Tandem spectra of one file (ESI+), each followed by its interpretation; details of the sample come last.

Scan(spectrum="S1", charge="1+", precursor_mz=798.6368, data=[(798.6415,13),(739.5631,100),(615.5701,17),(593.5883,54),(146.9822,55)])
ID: Probably PC O-36:0, C44H90NO7P, as [M+Na]+. Estimated probability 0.76. Retention time: 1441 s.
Peak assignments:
  146.9822: C2H5NaO4P+
  593.5883: C39H77O3+
  739.5631: C41H81NaO7P+
  798.6415: C44H90NNaO7P+ precursor

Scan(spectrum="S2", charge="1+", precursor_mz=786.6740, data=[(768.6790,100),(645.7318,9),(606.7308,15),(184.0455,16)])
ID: Best ion formula, uncertain: C46H90NO8+. The selected precursor is its M+2 isotope peak. Retention time: 1424 s.

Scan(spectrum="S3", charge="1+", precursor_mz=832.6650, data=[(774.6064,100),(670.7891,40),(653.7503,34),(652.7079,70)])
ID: Best ion formula, uncertain: C48H91NNaO8+. Another ion of the same compound would help confirm this. Retention time: 1417 s.

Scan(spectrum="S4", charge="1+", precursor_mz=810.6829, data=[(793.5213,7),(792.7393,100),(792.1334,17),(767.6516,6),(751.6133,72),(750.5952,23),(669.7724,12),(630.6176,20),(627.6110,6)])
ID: Best ion formula, uncertain: C48H92NO8+. Retention time: 1428 s.

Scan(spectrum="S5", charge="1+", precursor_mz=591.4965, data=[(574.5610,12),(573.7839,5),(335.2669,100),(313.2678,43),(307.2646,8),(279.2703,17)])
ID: Best ion formula, uncertain: C35H68NaO5+. Another ion of the same compound would help confirm this. Retention time: 1402 s.

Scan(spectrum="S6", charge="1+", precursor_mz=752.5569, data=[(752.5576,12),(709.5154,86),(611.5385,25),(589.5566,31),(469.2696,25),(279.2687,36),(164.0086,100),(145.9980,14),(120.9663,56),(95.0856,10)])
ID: Best ion formula, uncertain: C41H80NNaO7P+. A better scan would help confirm this. Estimated probability 0.90. Retention time: 1385 s.
Peak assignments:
  95.0856: C7H11+
  145.9980: C2H6NNaO3P+
  164.0086: C2H8NNaO4P+
  279.2687: C19H35O+
  469.2696: C23H43NaO6P+
  589.5566: C39H73O3+
  611.5385: C39H72NaO3+
  709.5154: C39H75NaO7P+
  752.5576: C41H80NNaO7P+ precursor

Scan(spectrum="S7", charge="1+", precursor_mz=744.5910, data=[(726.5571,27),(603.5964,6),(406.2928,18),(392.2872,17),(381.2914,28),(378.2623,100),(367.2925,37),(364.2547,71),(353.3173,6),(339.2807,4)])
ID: Best ion formula, uncertain: C42H83NO7P+. A better scan would help confirm this. Retention time: 1414 s.

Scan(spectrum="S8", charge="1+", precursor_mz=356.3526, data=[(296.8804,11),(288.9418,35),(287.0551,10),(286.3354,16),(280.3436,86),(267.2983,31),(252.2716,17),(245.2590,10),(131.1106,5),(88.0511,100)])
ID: Best ion formula, uncertain: C22H46NO2+. Some main peaks are unassigned, so the spectrum may be mixed. Retention time: 1412 s.

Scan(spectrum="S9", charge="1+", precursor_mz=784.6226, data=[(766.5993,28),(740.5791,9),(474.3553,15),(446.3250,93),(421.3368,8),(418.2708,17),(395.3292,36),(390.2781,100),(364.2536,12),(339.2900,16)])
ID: Best ion formula, uncertain: C45H87NO7P+. Estimated probability 0.77. Retention time: 1445 s.
Peak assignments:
  339.2900: C21H39O3+
  390.2781: C20H41NO4P+
  395.3292: C21H48O4P+

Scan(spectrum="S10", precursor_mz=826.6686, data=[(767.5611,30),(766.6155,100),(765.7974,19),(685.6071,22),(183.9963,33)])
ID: Best ion formula, uncertain: C48H93NO7P+. A better scan would help confirm this. Retention time: 1435 s.

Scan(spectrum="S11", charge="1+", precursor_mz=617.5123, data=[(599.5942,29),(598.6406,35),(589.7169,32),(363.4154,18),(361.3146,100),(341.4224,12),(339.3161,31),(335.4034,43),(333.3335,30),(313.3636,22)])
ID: Best ion formula, uncertain: C37H70NaO5+. Another ion of the same compound would help confirm this. Retention time: 1416 s.

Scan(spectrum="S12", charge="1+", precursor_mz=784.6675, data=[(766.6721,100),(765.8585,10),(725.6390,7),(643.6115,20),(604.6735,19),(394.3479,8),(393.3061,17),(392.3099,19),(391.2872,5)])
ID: Best ion formula, uncertain: C46H90NO8+. A better scan would help confirm this. Some main peaks are unassigned, so the spectrum may be mixed. Retention time: 1420 s.

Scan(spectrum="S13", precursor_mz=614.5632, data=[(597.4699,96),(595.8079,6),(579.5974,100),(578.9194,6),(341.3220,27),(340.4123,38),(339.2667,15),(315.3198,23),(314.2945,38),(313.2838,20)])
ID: Ion formula C37H74NO5+; adduct and structure open. The selected precursor is its M+2 isotope peak. Retention time: 1409 s.

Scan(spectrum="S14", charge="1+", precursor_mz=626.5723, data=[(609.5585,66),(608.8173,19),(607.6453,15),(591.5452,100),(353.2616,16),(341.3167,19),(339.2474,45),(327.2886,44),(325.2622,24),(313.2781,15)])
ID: Best ion formula, uncertain: C38H76NO5+. Some main peaks are unassigned, so the spectrum may be mixed. Retention time: 1439 s.

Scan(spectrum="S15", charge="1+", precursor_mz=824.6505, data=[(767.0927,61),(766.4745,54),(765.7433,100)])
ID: Ion formula C46H92NNaO7P+; adduct and structure open. Another ion of the same compound would help confirm this. Some main peaks are unassigned, so the spectrum may be mixed. Retention time: 1446 s.

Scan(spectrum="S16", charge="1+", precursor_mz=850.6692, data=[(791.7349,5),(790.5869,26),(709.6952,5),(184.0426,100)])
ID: Best ion formula, uncertain: C50H93NO7P+. Retention time: 1391 s.

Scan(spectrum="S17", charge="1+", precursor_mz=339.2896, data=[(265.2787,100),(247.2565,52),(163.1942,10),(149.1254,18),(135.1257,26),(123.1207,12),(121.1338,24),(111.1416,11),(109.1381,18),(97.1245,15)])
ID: Ion formula C21H39O3+; adduct and structure open. A better scan would help confirm this. Some main peaks are unassigned, so the spectrum may be mixed. Retention time: 1408 s.

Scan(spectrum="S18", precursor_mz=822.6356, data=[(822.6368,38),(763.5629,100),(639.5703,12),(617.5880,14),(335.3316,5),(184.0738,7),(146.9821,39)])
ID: Ion C46H90NNaO7P+, likely [M+Na]+ of C46H90NO7P; structure open. Estimated probability 0.74. Retention time: 1437 s.
Peak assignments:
  146.9821: C2H5NaO4P+
  335.3316: C23H43O+
  617.5880: C41H77O3+
  763.5629: C43H81NaO7P+
  822.6368: C46H90NNaO7P+ precursor

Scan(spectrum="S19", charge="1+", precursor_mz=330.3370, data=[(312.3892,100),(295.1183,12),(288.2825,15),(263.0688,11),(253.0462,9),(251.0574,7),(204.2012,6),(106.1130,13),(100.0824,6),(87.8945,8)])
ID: Best ion formula, uncertain: C20H44NO2+. Some main peaks are unassigned, so the spectrum may be mixed. Retention time: 1434 s.

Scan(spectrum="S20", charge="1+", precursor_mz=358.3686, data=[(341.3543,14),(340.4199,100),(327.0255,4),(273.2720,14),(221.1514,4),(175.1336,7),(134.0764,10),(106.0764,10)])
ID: Best ion formula, uncertain: C22H48NO2+. Retention time: 1427 s.

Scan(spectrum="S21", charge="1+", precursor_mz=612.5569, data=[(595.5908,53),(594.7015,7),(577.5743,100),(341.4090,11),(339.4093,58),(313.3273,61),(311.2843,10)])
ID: Best ion formula, uncertain: C37H74NO5+. Some main peaks are unassigned, so the spectrum may be mixed. Retention time: 1413 s.

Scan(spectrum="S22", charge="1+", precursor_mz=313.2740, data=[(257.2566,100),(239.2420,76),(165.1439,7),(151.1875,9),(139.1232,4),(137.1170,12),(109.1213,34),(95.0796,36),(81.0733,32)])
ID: Ion formula C19H37O3+; adduct and structure open. A better scan would help confirm this. Some main peaks are unassigned, so the spectrum may be mixed. Retention time: 1402 s.

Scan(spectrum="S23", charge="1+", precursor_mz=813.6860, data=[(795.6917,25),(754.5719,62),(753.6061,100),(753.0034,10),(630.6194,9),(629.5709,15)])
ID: Best ion formula, uncertain: C47H94N2O6P+. A better scan would help confirm this. Retention time: 1398 s.

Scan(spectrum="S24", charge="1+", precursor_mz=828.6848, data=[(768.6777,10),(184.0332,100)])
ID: Best ion formula, uncertain: C48H95NO7P+. A better scan would help confirm this. Some main peaks are unassigned, so the spectrum may be mixed. Retention time: 1443 s.

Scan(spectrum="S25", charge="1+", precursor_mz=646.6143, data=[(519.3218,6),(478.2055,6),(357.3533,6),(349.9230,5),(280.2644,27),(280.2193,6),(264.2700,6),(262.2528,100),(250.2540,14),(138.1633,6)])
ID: Ion C42H80NO3+, likely [M+H]+ of C42H79NO3; structure open. A better scan would help confirm this. Estimated probability 0.88. Retention time: 1429 s.
Peak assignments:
  250.2540: C17H32N+
  262.2528: C18H32N+
  264.2700: C18H34N+
  280.2644: C18H34NO+

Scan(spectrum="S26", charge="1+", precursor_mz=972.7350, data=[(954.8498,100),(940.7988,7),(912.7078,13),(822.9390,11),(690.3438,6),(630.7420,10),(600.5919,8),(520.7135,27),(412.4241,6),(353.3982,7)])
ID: Best ion formula, uncertain: C54H102NO13+. A better scan would help confirm this. Retention time: 1391 s.

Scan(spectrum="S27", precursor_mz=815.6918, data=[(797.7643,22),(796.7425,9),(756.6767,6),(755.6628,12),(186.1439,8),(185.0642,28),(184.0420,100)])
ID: Best ion formula, uncertain: C47H94N2O6P+. The selected precursor is its M+2 isotope peak. Retention time: 1400 s.

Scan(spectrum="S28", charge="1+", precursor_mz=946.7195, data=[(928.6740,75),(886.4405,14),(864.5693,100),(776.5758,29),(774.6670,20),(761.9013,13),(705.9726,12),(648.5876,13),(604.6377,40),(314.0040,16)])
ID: Best ion formula, uncertain: C52H100NO13+. A better scan would help confirm this. Some main peaks are unassigned, so the spectrum may be mixed. Retention time: 1396 s.

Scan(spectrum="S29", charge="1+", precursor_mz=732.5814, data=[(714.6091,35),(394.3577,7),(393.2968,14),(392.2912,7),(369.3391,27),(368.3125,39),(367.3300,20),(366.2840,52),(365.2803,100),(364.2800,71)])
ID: Best ion formula, uncertain: C41H81NO7P+. The selected precursor is its M+2 isotope peak. Retention time: 1385 s.

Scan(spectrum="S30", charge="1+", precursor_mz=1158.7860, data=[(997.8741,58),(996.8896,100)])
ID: Best ion formula, uncertain: C60H113NNaO18+. Another ion of the same compound would help confirm this. Retention time: 1433 s.

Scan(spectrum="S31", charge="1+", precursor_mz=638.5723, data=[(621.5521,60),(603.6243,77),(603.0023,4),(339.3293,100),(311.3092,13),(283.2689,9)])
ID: Best ion formula, uncertain: C39H76NO5+. Some main peaks are unassigned, so the spectrum may be mixed. Retention time: 1408 s.

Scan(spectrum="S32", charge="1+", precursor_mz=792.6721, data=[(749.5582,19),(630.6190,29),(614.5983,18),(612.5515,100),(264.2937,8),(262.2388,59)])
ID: Best ion formula, uncertain: C48H90NO7+. Retention time: 1431 s.

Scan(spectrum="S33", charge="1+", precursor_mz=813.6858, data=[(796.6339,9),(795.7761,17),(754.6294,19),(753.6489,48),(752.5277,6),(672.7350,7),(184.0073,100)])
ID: [M+H]+ of SM 42:2;O2, C47H93N2O6P. A better scan would help confirm this. Estimated probability 0.93. Retention time: 1431 s.

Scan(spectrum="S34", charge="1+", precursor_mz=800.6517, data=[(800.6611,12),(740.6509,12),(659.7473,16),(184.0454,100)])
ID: Best ion formula, uncertain: C46H91NO7P+. Retention time: 1388 s.

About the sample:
Organism: Homo sapiens
Mass spectrometer: LTQ Orbitrap Velos
Study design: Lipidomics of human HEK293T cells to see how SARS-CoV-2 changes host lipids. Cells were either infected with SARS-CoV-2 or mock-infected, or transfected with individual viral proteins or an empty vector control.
Run details: treatment: viral protein N plasmid; time: 48 h; strain: HEK293T; material: cells
Dataset: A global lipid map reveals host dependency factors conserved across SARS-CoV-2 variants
